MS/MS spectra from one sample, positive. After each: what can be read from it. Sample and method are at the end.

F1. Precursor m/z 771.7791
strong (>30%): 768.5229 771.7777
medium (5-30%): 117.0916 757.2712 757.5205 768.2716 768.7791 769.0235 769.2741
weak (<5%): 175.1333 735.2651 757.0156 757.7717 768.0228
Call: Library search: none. No formula scored well. Fragments with one fitting formula: 117.0916 C6H13O2+. tR 515 s.

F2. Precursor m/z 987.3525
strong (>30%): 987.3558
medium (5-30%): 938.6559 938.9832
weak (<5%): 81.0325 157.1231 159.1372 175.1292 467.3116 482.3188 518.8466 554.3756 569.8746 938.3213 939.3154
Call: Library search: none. No formula scored well. Fragments with one fitting formula: 157.1231 C9H17O2+. tR 520 s.

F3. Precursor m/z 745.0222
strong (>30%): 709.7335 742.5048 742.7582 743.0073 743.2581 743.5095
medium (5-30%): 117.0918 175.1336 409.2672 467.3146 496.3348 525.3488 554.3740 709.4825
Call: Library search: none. No formula scored well. Fragments with one fitting formula: 117.0918 C6H13O2+. tR 522 s.

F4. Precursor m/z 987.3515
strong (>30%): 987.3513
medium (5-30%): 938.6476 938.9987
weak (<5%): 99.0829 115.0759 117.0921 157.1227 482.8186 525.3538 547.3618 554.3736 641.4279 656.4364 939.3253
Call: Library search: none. No formula scored well. Fragments with one fitting formula: 157.1227 C9H17O2+, 115.0759 C6H11O2+. tR 523 s.

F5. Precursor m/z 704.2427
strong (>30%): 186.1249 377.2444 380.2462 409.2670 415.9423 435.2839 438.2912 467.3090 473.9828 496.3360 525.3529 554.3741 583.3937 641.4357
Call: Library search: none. No formula scored well. tR 525 s.

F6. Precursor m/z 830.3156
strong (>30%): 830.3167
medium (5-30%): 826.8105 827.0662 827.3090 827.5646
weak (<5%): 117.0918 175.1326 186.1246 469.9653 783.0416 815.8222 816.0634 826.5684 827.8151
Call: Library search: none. No formula scored well. Fragments with one fitting formula: 117.0918 C6H13O2+. tR 525 s.

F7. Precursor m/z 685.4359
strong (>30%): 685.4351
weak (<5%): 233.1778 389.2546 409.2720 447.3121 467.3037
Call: Ion formula probably C42H63NaO4P+. This ion alone may not settle the call. tR 527 s.

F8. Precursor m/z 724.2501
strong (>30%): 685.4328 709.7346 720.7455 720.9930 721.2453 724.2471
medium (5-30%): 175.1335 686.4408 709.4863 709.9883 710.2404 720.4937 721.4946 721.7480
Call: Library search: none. No formula scored well. tR 529 s.

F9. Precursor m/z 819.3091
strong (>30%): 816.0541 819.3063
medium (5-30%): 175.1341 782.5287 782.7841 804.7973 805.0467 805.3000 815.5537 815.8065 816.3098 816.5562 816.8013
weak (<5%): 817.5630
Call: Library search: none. No formula scored well. tR 536 s.

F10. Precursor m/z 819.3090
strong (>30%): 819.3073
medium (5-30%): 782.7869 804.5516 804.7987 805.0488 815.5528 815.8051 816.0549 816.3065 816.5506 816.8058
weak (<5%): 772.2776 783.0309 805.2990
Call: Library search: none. No formula scored well. tR 539 s.

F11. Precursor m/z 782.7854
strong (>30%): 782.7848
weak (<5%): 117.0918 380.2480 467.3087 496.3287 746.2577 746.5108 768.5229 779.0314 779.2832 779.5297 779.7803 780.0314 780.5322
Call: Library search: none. No formula scored well. Fragments with one fitting formula: 117.0918 C6H13O2+. tR 547 s.

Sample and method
Source: Escherichia coli
Mass spectrometer: impact HD
Sample metadata: extract: methanol-water (4:1); genotype: carries pCap05 vector with Akkermansia BGC; strain: BL21
Dataset: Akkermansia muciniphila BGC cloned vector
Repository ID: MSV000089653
